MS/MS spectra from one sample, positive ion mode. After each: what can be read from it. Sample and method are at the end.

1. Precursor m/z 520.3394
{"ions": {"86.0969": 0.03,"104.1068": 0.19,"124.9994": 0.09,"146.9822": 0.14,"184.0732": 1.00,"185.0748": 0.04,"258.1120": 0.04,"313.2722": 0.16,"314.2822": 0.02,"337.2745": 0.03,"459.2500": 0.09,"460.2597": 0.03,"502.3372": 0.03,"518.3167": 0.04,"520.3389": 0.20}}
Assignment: Tentatively the lipid LPC 18:2 (C26H50NO7P, [M+H]+). Confidence 0.54. Retention time: 6.9 min.
Peaks: 104.1068 C5H14NO+ | 124.9994 C2H6O4P+ | 184.0732 C5H15NO4P+ | 258.1120 C15H16NO3+ | 313.2722 C19H37O3+ | 520.3389 C26H51NO7P+ precursor

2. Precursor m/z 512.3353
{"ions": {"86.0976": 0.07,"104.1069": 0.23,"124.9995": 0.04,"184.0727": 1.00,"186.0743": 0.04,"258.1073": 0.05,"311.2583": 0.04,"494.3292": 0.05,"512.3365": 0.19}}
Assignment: Tentatively the lipid LPC 16:0;O (C24H50NO8P, [M+H]+). Confidence 0.99. Retention time: 5.9 min.
Peaks: 104.1069 C5H14NO+ | 124.9995 C2H6O4P+ | 184.0727 C5H15NO4P+ | 311.2583 C19H35O3+ | 512.3365 C24H51NO8P+ precursor

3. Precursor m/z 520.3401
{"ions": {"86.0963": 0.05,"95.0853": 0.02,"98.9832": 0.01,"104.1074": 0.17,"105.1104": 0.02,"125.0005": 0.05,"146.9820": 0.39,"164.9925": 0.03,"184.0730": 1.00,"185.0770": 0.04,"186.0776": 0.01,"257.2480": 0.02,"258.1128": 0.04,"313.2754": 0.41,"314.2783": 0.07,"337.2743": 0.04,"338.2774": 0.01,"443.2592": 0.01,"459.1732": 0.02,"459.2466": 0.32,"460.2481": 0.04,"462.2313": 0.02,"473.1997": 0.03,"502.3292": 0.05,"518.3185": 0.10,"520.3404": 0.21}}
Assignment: The ion is C26H51NO7P+. A better scan would help confirm this. Retention time: 6.9 min.

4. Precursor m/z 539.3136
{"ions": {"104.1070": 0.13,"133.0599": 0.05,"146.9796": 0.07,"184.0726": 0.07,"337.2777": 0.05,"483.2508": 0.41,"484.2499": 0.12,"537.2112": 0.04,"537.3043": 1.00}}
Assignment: Neutral losses: C4H8 to 483.2508. Low-mass fragments fit 104.1070 C5H14NO+. Formula: undetermined. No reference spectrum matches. Retention time: 6.9 min.

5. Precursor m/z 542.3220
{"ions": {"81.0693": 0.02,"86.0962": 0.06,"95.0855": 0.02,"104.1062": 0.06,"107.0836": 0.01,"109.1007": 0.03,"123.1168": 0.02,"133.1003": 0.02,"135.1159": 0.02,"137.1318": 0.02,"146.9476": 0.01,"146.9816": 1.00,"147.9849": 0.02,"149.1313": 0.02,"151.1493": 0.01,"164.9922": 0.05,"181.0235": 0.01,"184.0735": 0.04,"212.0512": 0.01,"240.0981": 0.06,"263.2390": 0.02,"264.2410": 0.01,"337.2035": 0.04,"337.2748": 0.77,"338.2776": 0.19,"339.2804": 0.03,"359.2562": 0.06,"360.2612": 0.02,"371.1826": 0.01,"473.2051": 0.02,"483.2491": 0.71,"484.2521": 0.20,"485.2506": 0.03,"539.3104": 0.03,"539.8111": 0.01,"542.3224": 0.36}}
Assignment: Likely formula C26H50NO7P ([M+Na]+, ion C26H50NNaO7P+). Likely class: Glycerophospholipids. Confidence 1.00. Retention time: 6.7 min.
Peaks: 86.0962 C5H12N+ | 104.1062 C5H14NO+ | 146.9816 C2H5NaO4P+ | 164.9922 C2H7NaO5P+ | 337.2748 C24H35N+• | 483.2491 C23H41NaO7P+ (C3H9N lost) | 542.3224 C26H50NNaO7P+ precursor

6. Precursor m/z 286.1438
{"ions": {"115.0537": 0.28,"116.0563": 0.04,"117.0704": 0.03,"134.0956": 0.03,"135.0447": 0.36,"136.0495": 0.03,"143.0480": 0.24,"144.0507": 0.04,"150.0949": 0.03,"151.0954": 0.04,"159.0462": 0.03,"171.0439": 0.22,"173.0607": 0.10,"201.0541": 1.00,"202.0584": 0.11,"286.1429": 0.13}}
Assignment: Ion formula probably C17H20NO3+. A better scan would help confirm this. Confidence 0.86. Retention time: 6.1 min.
Peaks: 115.0537 C9H7+ | 135.0447 C8H7O2+ | 143.0480 C10H7O+ | 171.0439 C11H7O2+ | 201.0541 C12H9O3+ (C5H11N lost) | 286.1429 C17H20NO3+ precursor

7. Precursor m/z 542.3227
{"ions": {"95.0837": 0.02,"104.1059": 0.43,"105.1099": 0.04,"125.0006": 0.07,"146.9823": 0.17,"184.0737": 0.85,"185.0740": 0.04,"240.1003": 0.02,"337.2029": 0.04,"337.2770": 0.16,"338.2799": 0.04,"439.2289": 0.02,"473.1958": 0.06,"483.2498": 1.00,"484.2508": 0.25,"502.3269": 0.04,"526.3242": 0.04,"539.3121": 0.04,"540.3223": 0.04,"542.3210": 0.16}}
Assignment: Likely the lipid LPC 20:5 (C28H48NO7P, [M+H]+). A better scan would help confirm this. Confidence 0.73. Retention time: 6.9 min.
Peaks: 104.1059 C5H14NO+ | 125.0006 C2H6O4P+ | 184.0737 C5H15NO4P+ | 337.2770 C24H35N+• | 483.2498 C25H40O7P+ (C3H9N lost) | 542.3210 C28H49NO7P+ precursor

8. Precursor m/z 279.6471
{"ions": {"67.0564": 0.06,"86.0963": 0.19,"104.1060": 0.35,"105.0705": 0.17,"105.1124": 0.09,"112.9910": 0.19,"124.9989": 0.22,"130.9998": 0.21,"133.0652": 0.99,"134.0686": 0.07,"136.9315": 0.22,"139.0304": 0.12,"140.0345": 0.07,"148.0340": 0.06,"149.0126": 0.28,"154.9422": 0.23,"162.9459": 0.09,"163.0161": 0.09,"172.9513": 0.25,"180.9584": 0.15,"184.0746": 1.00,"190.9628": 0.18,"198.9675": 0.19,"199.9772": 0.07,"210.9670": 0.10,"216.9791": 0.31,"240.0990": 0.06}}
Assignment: Reads as inorganic or metal-containing ion. A better scan would help confirm this. Confidence 0.78. Retention time: 6.9 min.

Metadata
Source given for the study: food metagenome
Instrument: maXis
Study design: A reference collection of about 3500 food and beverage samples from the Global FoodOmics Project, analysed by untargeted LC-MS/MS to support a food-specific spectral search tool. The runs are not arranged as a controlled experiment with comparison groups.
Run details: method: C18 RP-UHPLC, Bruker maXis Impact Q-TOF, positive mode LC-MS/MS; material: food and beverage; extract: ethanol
Study: Global Foodomics dataset 3500
Tags: food
Accession: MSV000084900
